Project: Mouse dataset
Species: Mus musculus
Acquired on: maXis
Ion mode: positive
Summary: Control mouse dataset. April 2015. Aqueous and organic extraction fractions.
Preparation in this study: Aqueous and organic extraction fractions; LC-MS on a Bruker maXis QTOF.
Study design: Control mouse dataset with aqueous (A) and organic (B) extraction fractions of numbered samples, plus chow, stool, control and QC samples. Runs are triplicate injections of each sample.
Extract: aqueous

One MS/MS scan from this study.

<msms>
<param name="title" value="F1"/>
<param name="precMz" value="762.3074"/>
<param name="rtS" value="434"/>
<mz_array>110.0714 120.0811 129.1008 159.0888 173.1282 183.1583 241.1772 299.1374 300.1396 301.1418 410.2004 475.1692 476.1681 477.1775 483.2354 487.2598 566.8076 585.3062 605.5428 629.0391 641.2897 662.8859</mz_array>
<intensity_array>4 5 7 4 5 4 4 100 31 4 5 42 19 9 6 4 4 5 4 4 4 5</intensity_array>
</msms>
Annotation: [M+H]+ of C39H44N4O12; a weak lead is Bilirubin glucuronide, C=CC1=C(C)C(=Cc2[nH]c(Cc3[nH]c(C=C4NC(=O)C(C)=C4C=C)c(C)c3CCC(=O)O)c(CCC(=O)OC3OC(C(=O)O)C(O)C(O)C3O)c2C)NC1=O or something close to it. Class: Tetrapyrroles and derivatives. The selected precursor is its M+1 isotope peak.
